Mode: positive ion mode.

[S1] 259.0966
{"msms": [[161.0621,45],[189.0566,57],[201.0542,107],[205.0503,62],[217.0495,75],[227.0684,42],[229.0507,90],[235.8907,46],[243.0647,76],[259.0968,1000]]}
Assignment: Ion formula C15H15O4+; adduct and structure open. RT 12.5 min.

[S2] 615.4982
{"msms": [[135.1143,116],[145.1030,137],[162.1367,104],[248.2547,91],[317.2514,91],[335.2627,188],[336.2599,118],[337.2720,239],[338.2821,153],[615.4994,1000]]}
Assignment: Ion formula C39H67O5+; adduct and structure open. A better scan would help confirm this. RT 12.5 min.

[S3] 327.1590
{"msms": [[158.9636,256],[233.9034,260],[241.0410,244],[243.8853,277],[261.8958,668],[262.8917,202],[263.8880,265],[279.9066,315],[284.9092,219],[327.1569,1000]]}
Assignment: Best ion formula, uncertain: C20H23O4+. A better scan would help confirm this. Much of the strong signal is not assigned to this ion. RT 12.5 min.

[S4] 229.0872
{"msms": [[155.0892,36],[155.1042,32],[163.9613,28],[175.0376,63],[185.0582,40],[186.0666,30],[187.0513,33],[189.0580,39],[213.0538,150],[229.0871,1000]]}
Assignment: Best ion formula, uncertain: C14H13O3+. RT 12.6 min.

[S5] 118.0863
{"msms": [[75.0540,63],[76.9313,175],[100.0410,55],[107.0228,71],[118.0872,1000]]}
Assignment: Best ion formula, uncertain: C5H12NO2+. RT 12.7 min.

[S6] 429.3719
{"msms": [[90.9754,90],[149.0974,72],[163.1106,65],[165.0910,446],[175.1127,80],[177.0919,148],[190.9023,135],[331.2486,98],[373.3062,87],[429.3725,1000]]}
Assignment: Best ion formula, uncertain: C29H49O2+. Estimated probability 0.76. RT 12.8 min.
Peak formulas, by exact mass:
m/z 429.3725 precursor
m/z 177.0919 C11H13O2+
m/z 175.1127 C12H15O+
m/z 165.0910 C10H13O2+
m/z 163.1106 C11H15O+
m/z 149.0974 C10H13O+

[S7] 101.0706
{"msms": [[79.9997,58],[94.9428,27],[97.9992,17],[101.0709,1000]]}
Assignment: Best ion formula, uncertain: C4H9N2O+. RT 12.8 min.

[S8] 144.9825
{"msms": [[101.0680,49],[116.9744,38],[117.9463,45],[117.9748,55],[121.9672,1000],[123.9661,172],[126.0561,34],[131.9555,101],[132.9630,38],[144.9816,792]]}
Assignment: Likely inorganic or metal-containing ion. Estimated probability 0.80. RT 12.9 min.

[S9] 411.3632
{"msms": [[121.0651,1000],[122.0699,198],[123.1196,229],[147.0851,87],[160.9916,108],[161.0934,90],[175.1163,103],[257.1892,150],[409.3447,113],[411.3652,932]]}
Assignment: Best ion formula, uncertain: C29H47O+. Estimated probability 0.58. RT 13.0 min.
Peak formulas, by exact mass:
m/z 411.3652 precursor
m/z 257.1892 C18H25O+
m/z 121.0651 C8H9O+

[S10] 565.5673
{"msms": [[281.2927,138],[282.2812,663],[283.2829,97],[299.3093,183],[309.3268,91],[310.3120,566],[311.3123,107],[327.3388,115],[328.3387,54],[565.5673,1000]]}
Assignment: [M+H]+ of C36H72N2O2; probably N-[2-(hexadecanoylamino)ethyl]octadecanamide, CCCCCCCCCCCCCCCCCC(=O)NCCNC(=O)CCCCCCCCCCCCCCC or a near isomer. Class: Fatty Acyls. Estimated probability 0.73. RT 13.1 min.
Peak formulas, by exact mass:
m/z 565.5673 precursor
m/z 327.3388 C20H43N2O+
m/z 310.3120 C20H40NO+
m/z 309.3268 C20H41N2+
m/z 282.2812 C18H36NO+
m/z 281.2927 C18H37N2+
Ranked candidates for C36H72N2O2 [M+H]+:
N-[2-(hexadecanoylamino)ethyl]octadecanamide, CCCCCCCCCCCCCCCCCC(=O)NCCNC(=O)CCCCCCCCCCCCCCC (0.73)
something else (0.27)

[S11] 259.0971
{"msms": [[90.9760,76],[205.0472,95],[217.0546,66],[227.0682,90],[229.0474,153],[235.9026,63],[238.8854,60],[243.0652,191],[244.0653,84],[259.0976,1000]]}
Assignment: Best ion formula, uncertain: C15H15O4+. RT 13.1 min.

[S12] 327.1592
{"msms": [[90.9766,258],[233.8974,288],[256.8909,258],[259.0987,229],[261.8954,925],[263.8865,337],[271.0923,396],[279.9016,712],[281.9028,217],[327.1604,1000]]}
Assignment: Best ion formula, uncertain: C20H23O4+. A better scan would help confirm this. Much of the strong signal is not assigned to this ion. RT 13.2 min.

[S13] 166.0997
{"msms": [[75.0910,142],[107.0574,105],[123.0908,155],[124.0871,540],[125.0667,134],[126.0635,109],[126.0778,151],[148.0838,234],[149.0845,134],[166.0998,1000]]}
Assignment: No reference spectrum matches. No formula scored well. Small ions: 75.0910 C3H11N2+. RT 13.2 min.

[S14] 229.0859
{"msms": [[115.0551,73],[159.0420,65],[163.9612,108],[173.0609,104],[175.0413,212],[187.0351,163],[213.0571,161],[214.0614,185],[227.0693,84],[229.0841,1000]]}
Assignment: Best ion formula, uncertain: C14H13O3+. RT 13.2 min.

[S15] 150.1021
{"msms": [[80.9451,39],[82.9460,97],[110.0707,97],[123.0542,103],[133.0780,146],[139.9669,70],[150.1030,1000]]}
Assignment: Ion formula C8H12N3+; adduct and structure open. A better scan would help confirm this. RT 13.3 min.

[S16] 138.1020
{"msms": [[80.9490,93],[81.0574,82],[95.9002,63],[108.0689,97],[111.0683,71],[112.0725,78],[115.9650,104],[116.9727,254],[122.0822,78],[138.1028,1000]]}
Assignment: Best ion formula, uncertain: C7H12N3+. A better scan would help confirm this. RT 13.4 min.

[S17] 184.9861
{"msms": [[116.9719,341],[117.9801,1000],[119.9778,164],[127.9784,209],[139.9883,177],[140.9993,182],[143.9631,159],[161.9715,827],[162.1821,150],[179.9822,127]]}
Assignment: Likely inorganic or metal-containing ion. Estimated probability 0.80. RT 13.5 min.

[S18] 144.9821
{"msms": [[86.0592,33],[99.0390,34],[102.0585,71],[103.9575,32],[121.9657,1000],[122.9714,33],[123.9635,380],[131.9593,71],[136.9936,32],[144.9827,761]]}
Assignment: Likely inorganic or metal-containing ion. Estimated probability 0.80. RT 13.5 min.

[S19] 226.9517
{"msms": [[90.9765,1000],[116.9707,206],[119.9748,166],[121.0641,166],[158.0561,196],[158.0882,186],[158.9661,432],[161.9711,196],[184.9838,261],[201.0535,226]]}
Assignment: Likely inorganic or metal-containing ion. A better scan would help confirm this. Estimated probability 0.78. RT 13.7 min.

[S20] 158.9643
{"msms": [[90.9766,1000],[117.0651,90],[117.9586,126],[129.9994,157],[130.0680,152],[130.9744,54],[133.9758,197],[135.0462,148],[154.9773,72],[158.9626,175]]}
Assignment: Probably not a sample metabolite as such: salt cluster ion, C2H2O4Na3+. A better scan would help confirm this. Estimated probability 0.95. RT 13.7 min.

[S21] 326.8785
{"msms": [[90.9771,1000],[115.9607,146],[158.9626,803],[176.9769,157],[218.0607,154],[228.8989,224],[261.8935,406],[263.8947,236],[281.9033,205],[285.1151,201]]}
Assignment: Likely inorganic or metal-containing ion. A better scan would help confirm this. Estimated probability 0.61. RT 13.7 min.

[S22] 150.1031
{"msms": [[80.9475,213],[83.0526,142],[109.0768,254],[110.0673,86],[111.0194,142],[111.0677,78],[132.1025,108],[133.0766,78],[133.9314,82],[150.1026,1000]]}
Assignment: Ion formula C8H12N3+; adduct and structure open. A better scan would help confirm this. RT 13.7 min.

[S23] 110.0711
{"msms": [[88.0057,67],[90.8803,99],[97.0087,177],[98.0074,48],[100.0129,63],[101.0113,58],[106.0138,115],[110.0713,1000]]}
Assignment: Ion formula C5H8N3+; adduct and structure open. A better scan would help confirm this. RT 13.9 min.

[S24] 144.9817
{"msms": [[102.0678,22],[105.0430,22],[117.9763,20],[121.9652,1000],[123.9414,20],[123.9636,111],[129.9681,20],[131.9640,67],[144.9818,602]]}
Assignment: Likely inorganic or metal-containing ion. Estimated probability 0.80. RT 14.0 min.

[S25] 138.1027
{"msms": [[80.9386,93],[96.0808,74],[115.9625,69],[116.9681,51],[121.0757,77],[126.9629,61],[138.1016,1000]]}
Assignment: Ion C7H12N3+, likely [M+H]+ of C7H11N3; structure open. RT 14.0 min.

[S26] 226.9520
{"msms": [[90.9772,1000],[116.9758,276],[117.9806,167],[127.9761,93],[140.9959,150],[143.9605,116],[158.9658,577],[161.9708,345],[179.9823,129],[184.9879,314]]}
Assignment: Likely inorganic or metal-containing ion. Estimated probability 0.80. RT 14.2 min.

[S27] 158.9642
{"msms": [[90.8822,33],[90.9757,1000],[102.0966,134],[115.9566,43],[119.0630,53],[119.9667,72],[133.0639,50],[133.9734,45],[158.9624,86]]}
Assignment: Probably not a sample metabolite as such: salt cluster ion, C2H2O4Na3+. A better scan would help confirm this. Estimated probability 0.95. RT 14.2 min.

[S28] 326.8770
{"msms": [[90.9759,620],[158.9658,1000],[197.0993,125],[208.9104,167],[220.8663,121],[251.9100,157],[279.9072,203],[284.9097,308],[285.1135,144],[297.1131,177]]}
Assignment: Likely inorganic or metal-containing ion. A better scan would help confirm this. Estimated probability 0.78. RT 14.2 min.

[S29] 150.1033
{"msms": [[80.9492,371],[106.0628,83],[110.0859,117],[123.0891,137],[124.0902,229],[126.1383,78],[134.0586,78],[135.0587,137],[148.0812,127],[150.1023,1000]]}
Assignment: Best ion formula, uncertain: C8H12N3+. A better scan would help confirm this. RT 14.3 min.

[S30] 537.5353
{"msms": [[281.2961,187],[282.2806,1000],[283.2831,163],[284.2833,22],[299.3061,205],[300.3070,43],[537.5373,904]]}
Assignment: Tentatively N-[2-(hexadecanoylamino)ethyl]hexadecanamide, CCCCCCCCCCCCCCCC(=O)NCCNC(=O)CCCCCCCCCCCCCCC or a related isomer (C34H68N2O2, [M+H]+). Class: Fatty Acyls. Estimated probability 0.68. RT 14.3 min.
Peak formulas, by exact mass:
m/z 537.5373 precursor
m/z 299.3061 C18H39N2O+
m/z 282.2806 C18H36NO+
m/z 281.2961 C18H37N2+
Ranked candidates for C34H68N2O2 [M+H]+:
N-[2-(hexadecanoylamino)ethyl]hexadecanamide, CCCCCCCCCCCCCCCC(=O)NCCNC(=O)CCCCCCCCCCCCCCC (0.68)
something else (0.32)

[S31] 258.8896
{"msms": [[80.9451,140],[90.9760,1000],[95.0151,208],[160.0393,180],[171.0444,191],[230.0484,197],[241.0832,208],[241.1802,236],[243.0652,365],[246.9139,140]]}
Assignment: Probably not a sample metabolite as such: salt cluster ion, CH5O4Cl2Na3K+. A better scan would help confirm this. Estimated probability 0.94. RT 14.3 min.

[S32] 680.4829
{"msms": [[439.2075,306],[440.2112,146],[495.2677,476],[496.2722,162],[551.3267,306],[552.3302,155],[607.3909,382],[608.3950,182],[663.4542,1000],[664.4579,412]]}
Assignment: Likely Tris(2,4-di-tert-butylphenyl)phosphate, CC(C)(C)c1ccc(OP(=O)(Oc2ccc(C(C)(C)C)cc2C(C)(C)C)Oc2ccc(C(C)(C)C)cc2C(C)(C)C)c(C(C)(C)C)c1 (C42H63O4P, [M+NH4]+). Class: Organic phosphoric acids and derivatives. Estimated probability 0.83. RT 14.3 min.
Peak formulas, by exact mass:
m/z 663.4542 C42H64O4P+ (loss of NH3)
m/z 607.3909 C38H56O4P+ (loss of C4H11N)
m/z 551.3267 C34H48O4P+
m/z 495.2677 C30H40O4P+
Ranked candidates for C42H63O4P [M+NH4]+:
Tris(2,4-di-tert-butylphenyl)phosphate, CC(C)(C)c1ccc(OP(=O)(Oc2ccc(C(C)(C)C)cc2C(C)(C)C)Oc2ccc(C(C)(C)C)cc2C(C)(C)C)c(C(C)(C)C)c1 (0.83)
something else (0.17)

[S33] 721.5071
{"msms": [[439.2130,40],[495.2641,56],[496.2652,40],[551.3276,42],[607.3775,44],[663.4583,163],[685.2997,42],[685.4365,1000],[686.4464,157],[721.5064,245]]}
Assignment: Best ion formula, uncertain: C44H70N2O4P+. This ion alone may not settle the call. Much of the strong signal is not assigned to this ion. RT 14.3 min.

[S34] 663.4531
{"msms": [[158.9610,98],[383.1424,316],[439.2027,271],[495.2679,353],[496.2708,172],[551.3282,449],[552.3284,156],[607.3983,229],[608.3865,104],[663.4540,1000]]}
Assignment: [M+H]+ of C42H63O4P; best candidate, uncertain: Tris(2,4-di-tert-butylphenyl)phosphate, CC(C)(C)c1ccc(OP(=O)(Oc2ccc(C(C)(C)C)cc2C(C)(C)C)Oc2ccc(C(C)(C)C)cc2C(C)(C)C)c(C(C)(C)C)c1. Class: Organic phosphoric acids and derivatives. Estimated probability 0.51. RT 14.4 min.
Peak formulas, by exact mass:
m/z 663.4540 precursor
m/z 551.3282 C34H48O4P+
m/z 495.2679 C30H40O4P+
m/z 439.2027 C26H32O4P+
m/z 383.1424 C22H24O4P+
Ranked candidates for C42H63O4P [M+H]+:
Tris(2,4-di-tert-butylphenyl)phosphate, CC(C)(C)c1ccc(OP(=O)(Oc2ccc(C(C)(C)C)cc2C(C)(C)C)Oc2ccc(C(C)(C)C)cc2C(C)(C)C)c(C(C)(C)C)c1 (0.51)
tris(2,6-ditert-butylphenyl) phosphate, CC(C)(C)c1cccc(C(C)(C)C)c1OP(=O)(Oc1c(C(C)(C)C)cccc1C(C)(C)C)Oc1c(C(C)(C)C)cccc1C(C)(C)C (0.04)
something else (0.45)

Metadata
Organism: Citrus sinensis
Instrument: maXis 4G
Preparation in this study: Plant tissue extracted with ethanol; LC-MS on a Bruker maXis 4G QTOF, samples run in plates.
This injection: health: Sick; genotype: rootstock: Sour Orange; material: Roots; strain: Parson Brown; hlb disease rating: 4.5
Project: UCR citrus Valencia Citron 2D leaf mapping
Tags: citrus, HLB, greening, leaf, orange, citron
